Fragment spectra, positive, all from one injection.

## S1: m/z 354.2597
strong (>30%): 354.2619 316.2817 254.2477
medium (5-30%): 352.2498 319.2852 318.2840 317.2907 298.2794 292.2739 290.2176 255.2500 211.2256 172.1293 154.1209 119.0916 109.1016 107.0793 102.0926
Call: Low-mass fragments fit 109.1016 C8H13+, 102.0926 C5H12NO+. Observed at 4.7 min.

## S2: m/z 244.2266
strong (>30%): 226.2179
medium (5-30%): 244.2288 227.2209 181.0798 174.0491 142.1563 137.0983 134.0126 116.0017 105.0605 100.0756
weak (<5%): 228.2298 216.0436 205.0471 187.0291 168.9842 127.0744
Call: Ranked ion formulas (unconfirmed): C14H30NO2+, score 0.86. The first would be C14H29NO2 as [M+H]+. Neutral losses: H2O to 226.2179. Observed at 4.4 min.

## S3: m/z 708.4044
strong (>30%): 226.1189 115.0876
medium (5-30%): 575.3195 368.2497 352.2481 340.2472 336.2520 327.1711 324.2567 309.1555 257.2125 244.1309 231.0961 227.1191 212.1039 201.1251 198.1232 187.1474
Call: Low-mass fragments fit 115.0876 C5H11N2O+. Observed at 4.8 min.

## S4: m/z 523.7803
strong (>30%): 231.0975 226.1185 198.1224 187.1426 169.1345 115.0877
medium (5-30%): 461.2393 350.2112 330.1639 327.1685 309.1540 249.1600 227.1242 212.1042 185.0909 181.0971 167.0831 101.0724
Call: Low-mass fragments fit 115.0877 C5H11N2O+, 101.0724 C4H9N2O+. Observed at 3.2 min.

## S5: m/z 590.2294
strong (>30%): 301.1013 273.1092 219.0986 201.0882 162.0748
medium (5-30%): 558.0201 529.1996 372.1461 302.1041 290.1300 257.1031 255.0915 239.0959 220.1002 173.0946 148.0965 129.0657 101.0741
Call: Low-mass fragments fit 148.0965 C6H14NO3+. Observed at 2.6 min.

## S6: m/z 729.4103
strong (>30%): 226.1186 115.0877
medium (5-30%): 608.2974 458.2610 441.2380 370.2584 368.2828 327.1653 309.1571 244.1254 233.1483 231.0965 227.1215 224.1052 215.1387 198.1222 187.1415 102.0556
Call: Low-mass fragments fit 115.0877 C5H11N2O+, 102.0556 C4H8NO2+. Observed at 4.8 min.

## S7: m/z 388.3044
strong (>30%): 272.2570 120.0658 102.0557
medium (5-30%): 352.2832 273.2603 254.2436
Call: Ion formula probably C21H42NO5+. (p = 0.57). Observed at 5.0 min.

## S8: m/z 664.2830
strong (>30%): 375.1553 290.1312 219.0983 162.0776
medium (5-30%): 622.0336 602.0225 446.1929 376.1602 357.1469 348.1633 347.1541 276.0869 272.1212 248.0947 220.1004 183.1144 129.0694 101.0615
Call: Low-mass fragments fit 101.0615 C5H9O2+. Observed at 4.0 min.

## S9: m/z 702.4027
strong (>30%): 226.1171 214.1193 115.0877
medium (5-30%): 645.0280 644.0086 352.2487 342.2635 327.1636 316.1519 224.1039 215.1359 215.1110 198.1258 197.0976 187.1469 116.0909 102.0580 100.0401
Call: Low-mass fragments fit 115.0877 C5H11N2O+, 100.0401 C4H6NO2+. Observed at 4.8 min.

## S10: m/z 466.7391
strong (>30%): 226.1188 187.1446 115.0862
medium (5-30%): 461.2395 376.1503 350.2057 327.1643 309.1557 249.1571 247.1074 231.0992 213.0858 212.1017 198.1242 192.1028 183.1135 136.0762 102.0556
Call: Low-mass fragments fit 115.0862 C5H11N2O+, 102.0556 C4H8NO2+. Observed at 3.4 min.

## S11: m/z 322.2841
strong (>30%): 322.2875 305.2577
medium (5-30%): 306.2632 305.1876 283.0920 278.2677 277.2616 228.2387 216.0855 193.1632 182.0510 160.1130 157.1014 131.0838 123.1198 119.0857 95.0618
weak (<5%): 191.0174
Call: C19H36N3O+; most likely C19H35N3O as [M+H]+. No structure assigned. A better scan would help confirm this. (p = 0.77). Observed at 4.6 min.

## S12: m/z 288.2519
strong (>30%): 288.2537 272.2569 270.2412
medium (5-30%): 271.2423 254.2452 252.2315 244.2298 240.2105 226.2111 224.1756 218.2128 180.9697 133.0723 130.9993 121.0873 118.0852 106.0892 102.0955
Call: Ion formula probably C16H34NO3+. (p = 0.66). Observed at 3.6 min.

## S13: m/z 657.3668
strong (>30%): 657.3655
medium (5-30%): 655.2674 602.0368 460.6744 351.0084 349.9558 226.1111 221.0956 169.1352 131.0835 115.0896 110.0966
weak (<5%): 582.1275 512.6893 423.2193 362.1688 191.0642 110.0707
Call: Ion formula probably C30H53N6O8S+. A better scan would help confirm this. (p = 0.64). Observed at 3.3 min.

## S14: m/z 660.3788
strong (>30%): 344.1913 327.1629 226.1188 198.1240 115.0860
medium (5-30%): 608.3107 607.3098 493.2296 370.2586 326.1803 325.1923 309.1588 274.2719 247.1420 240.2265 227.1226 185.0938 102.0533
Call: Low-mass fragments fit 115.0860 C5H11N2O+. Observed at 4.9 min.

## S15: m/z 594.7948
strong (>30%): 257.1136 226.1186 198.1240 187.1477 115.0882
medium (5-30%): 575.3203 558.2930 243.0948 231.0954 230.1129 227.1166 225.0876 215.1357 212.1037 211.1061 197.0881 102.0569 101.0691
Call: Low-mass fragments fit 115.0882 C5H11N2O+. Observed at 3.7 min.

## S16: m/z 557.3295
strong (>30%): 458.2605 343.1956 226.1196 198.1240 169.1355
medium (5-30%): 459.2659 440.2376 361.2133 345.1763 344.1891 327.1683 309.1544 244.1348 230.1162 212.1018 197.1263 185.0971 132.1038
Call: Low-mass fragments fit 169.1355 C9H17N2O+. Observed at 2.9 min.

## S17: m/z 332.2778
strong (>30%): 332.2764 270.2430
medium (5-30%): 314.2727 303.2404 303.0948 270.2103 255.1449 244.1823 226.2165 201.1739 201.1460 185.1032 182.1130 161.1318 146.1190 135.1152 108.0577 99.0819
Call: Ranked ion formulas (unconfirmed): C18H38NO4+, score 0.57. Low-mass fragments fit 99.0819 C6H11O+. Observed at 3.9 min.

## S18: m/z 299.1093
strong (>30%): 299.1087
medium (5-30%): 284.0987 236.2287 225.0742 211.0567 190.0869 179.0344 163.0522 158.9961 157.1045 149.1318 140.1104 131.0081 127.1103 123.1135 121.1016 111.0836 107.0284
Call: Tentatively Triethyl citrate, CCOC(=O)CC(O)(CC(=O)OCC)C(=O)OCC (C12H20O7, [M+Na]+). Observed at 4.1 min.

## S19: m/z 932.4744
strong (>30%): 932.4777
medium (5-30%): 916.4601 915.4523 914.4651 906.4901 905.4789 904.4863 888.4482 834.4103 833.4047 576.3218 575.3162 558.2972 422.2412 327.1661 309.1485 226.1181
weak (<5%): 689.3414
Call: Neutral losses: NH3 to 915.4523, H2O to 914.4651, CO to 904.4863. Observed at 3.4 min.

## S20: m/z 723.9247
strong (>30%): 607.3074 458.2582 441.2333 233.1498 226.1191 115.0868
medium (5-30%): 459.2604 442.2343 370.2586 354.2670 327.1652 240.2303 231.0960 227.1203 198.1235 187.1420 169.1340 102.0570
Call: Low-mass fragments fit 115.0868 C5H11N2O+. Observed at 5.0 min.

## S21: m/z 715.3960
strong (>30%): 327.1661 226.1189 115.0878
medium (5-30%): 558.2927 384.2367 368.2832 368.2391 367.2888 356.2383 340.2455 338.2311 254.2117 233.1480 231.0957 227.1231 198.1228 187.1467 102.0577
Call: Low-mass fragments fit 115.0878 C5H11N2O+. Observed at 4.6 min.

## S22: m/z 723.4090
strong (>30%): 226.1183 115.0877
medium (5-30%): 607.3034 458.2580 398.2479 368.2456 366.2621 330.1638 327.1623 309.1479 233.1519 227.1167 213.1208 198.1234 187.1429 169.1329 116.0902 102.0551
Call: Low-mass fragments fit 115.0877 C5H11N2O+, 102.0551 C4H8NO2+. Observed at 4.8 min.

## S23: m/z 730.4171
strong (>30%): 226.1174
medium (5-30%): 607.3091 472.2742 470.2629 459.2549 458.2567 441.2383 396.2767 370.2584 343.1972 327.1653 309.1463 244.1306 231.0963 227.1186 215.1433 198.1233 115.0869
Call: Low-mass fragments fit 115.0869 C5H11N2O+. Observed at 4.8 min.

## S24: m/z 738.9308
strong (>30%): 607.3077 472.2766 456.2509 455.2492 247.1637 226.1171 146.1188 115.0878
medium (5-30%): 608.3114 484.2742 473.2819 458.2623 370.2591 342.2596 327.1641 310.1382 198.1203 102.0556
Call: Low-mass fragments fit 115.0878 C5H11N2O+, 102.0556 C4H8NO2+. Observed at 4.9 min.

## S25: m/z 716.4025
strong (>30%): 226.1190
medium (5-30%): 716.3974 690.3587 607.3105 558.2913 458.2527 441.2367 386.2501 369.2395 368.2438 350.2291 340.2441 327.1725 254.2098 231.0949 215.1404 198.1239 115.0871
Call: Low-mass fragments fit 115.0871 C5H11N2O+. Observed at 4.5 min.

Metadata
Sample origin: Bacillus subtilis
Mass spectrometer: maXis
Study design: Bacillus subtilis EA-CB0015 morphotype strains (ML, S, T, and the combined MLDT) were compared with the wild type. Intracellular and extracellular methanol-water extracts were profiled by LC-MS/MS to see how metabolite profiles differ between morphotypes.
Material: fengycin
Run type: standard
Strain: EA-CB0015
Study: Morphotypes of Bacillus subtilis EA-CB0015
Repository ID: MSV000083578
